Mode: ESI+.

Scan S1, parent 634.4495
88.112; 1 / 89.060; 1 "C4H9O2+" / 133.089; 1 / 165.089; 1 / 177.110; 1 / 184.071; 2 / 247.208; 1 / 273.213; 1 / 291.230; 3 "C19H31O2+" / 297.176; 1
300.138; 1 / 309.205; 1 "C18H29O4+" / 335.260; 1 / 451.319; 1 / 459.240; 1 / 459.259; 1 / 471.248; 1 / 491.279; 1 / 491.304; 1 / 496.325; 1
518.319; 2 / 534.296; 1 / 536.291; 1 / 546.365; 1 "C28H52NO9+ (loss of C5H12O)" / 547.353; 2 / 547.388; 1 / 574.342; 1 / 575.166; 1 / 581.414; 1 / 593.325; 1
593.352; 1 / 593.366; 1 / 617.163; 1 / 617.429; 13 "C33H61O10+ (loss of NH3)" / 617.462; 1 / 634.452; 100 "C33H64NO10+ precursor"
Assignment: Likely Nonoxynol-9, CCCCCCCCCc1ccc(OCCOCCOCCOCCOCCOCCOCCOCCOCCO)cc1 or a close isomer (C33H60O10, [M+NH4]+). This scan alone may not settle the call. Confidence 0.75. Observed at 1.5 min.
Structure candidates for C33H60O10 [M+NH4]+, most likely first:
- Nonoxynol-9, CCCCCCCCCc1ccc(OCCOCCOCCOCCOCCOCCOCCOCCOCCO)cc1: 0.47
- CCC(C)CCC(CC)c1ccc(OCCOCCOCCOCCOCCOCCOCCOCCOCCO)cc1: 0.05
- CCC(C)CC(C)(CC)c1ccc(OCCOCCOCCOCCOCCOCCOCCOCCOCCO)cc1: 0.05
- CCCCCCC(C)(C)c1ccc(OCCOCCOCCOCCOCCOCCOCCOCCOCCO)cc1: 0.03
- none of these: 0.40

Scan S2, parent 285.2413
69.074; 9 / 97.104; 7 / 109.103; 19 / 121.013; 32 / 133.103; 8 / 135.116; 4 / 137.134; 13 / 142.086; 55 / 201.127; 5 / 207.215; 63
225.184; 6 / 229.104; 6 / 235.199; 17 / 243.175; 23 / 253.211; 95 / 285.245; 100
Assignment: Best ion formula, uncertain: C17H33O3+. This scan alone may not settle the call. Observed at 1.7 min.

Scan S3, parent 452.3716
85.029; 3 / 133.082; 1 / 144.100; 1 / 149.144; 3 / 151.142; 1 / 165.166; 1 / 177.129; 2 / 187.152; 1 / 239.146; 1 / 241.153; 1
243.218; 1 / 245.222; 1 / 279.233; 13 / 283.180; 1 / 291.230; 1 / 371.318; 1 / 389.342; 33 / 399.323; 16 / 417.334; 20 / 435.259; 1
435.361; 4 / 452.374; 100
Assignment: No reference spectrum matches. No formula scored well. Losses from the precursor: H2O + NH3 to 417.334. By mass alone: 85.029 C4H5O2+. Observed at 1.7 min.

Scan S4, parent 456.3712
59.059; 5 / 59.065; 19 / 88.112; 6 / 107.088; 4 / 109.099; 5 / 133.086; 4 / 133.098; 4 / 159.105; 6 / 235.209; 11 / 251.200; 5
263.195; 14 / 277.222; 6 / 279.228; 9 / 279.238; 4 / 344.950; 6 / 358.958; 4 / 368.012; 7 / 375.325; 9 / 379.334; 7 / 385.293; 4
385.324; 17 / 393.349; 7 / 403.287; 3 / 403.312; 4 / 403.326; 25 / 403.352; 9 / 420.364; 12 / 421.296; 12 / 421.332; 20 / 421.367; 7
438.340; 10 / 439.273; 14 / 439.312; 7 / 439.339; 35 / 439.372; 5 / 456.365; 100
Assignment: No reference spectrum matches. No formula scored well. Losses from the precursor: H2O + NH3 to 421.332. By mass alone: 133.086 C6H13O3+, 88.112 C5H14N+. Observed at 1.3 min.

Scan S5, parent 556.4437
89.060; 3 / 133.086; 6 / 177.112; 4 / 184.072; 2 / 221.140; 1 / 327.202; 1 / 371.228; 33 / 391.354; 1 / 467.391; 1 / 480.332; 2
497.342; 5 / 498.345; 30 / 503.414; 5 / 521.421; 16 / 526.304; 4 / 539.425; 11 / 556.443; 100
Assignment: Tentatively Octaethylene glycol monododecyl ether, CCCCCCCCCCCCOCCOCCOCCOCCOCCOCCOCCOCCO or a related isomer (C28H58O9, [M+NH4]+). Observed at 1.5 min.

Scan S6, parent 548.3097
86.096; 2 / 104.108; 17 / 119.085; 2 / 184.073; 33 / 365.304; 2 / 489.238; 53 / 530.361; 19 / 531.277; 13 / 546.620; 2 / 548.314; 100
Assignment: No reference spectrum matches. No formula scored well. Losses from the precursor: C3H9N to 489.238. By mass alone: 104.108 C5H14NO+. Commonly read as 104.108 (choline), though other structures fit. Observed at 1.9 min.

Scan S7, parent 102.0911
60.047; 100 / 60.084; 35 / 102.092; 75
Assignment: Best ion formula, uncertain: C5H12NO+. Observed at 1.2 min.

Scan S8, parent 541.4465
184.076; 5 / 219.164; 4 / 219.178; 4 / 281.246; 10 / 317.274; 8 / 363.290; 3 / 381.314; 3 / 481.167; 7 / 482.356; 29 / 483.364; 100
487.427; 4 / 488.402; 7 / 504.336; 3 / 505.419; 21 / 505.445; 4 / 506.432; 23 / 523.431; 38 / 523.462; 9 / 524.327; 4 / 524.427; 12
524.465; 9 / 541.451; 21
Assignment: The ion is C32H61O6+. This scan alone may not settle the call. Observed at 1.9 min.

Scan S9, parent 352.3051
89.061; 6 / 133.082; 3 / 177.109; 4 / 195.121; 13 / 335.192; 3 / 335.279; 100 "C18H39O5+ (loss of NH3)" / 352.307; 35 "C18H42NO5+ precursor"
Assignment: Best ion formula, uncertain: C18H42NO5+. This spectrum alone may not be enough to confirm it. Confidence 0.50. Observed at 1.2 min.
Structure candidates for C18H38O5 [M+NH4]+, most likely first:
- 2-[2-[2-(2-decoxyethoxy)ethoxy]ethoxy]ethanol, CCCCCCCCCCOCCOCCOCCOCCO: 0.14
- 2-[2-[2-(2-decan-2-yloxyethoxy)ethoxy]ethoxy]ethanol, CCCCCCCCC(C)OCCOCCOCCOCCO: 0.08
- none of these: 0.78

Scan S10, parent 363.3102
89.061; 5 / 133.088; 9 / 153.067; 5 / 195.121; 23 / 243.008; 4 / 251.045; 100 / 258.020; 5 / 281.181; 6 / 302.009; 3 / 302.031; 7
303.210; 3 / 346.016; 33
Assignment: Best ion formula, uncertain: C20H43O5+. Observed at 1.8 min.

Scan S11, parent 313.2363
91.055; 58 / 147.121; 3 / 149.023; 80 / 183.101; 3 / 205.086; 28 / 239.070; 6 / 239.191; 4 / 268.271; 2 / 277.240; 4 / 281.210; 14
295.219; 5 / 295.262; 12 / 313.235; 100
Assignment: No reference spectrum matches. No formula scored well. Losses from the precursor: CH4O to 281.210. By mass alone: 91.055 C7H7+. Commonly read as 91.055 (benzyl or tropylium), though other structures fit. Observed at 1.2 min.

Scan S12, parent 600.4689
89.060; 2 "C4H9O2+" / 104.107; 1 / 133.086; 5 "C6H13O3+" / 177.111; 3 / 221.139; 1 "C10H21O5+" / 327.198; 1 / 371.226; 1 "C16H35O9+" / 415.254; 26 "C18H39O10+ (loss of C12H27N)" / 437.204; 3 / 459.248; 4
518.322; 10 / 540.303; 1 / 583.440; 5 "C30H63O10+ (loss of NH3)" / 600.469; 100 "C30H66NO10+ precursor"
Assignment: Tentatively Polidocanol, CCCCCCCCCCCCOCCOCCOCCOCCOCCOCCOCCOCCOCCO or a related isomer (C30H62O10, [M+NH4]+). Confidence 0.66. Observed at 1.6 min.
Structure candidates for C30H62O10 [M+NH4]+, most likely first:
- Polidocanol, CCCCCCCCCCCCOCCOCCOCCOCCOCCOCCOCCOCCOCCO: 0.66
- CCCCCCCCCCC(C)OCCOCCOCCOCCOCCOCCOCCOCCOCCO (in silico): 0.03
- none of these: 0.31

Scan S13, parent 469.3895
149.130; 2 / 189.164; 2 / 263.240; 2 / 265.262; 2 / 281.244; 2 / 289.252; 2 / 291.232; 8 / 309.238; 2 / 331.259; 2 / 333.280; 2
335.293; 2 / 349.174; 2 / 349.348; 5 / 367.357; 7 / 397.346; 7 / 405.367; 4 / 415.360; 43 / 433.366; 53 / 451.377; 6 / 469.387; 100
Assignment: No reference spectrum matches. No formula scored well. Losses from the precursor: H2O to 451.377, 2 H2O to 433.366. Observed at 1.5 min.

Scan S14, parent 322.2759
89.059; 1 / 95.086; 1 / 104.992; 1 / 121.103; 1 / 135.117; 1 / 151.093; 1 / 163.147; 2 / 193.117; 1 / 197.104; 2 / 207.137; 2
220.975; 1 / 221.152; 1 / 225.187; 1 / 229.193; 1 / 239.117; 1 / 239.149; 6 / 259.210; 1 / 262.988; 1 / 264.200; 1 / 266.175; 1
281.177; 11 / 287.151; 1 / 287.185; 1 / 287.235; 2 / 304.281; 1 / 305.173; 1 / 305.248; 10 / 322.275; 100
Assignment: Best ion formula, uncertain: C20H36NO2+. This scan alone may not settle the call. Observed at 1.9 min.

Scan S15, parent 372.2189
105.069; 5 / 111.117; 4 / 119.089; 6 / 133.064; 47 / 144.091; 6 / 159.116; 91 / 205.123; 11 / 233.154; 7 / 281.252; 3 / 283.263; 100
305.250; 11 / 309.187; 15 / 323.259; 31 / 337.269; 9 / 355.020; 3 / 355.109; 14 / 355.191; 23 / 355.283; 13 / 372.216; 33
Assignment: The ion is C22H30NO4+. Observed at 1.7 min.

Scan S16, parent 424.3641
89.061; 13 / 133.086; 19 / 177.111; 6 / 239.149; 98 "C10H23O6+ (loss of C12H27N)" / 407.337; 51 "C22H47O6+ (loss of NH3)" / 424.364; 100 "C22H50NO6+ precursor"
Assignment: Likely Laureth-5, CCCCCCCCCCCCOCCOCCOCCOCCOCCO or a close isomer (C22H46O6, [M+NH4]+). Confidence 0.78. Observed at 1.7 min.
Structure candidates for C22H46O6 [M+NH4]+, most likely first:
- Laureth-5, CCCCCCCCCCCCOCCOCCOCCOCCOCCO: 0.78
- CCCCCCCCCCC(C)OCCOCCOCCOCCOCCO: 0.04
- none of these: 0.18

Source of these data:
Run type: pooled QC
Method: positive mode QTOF lipidomics
Project: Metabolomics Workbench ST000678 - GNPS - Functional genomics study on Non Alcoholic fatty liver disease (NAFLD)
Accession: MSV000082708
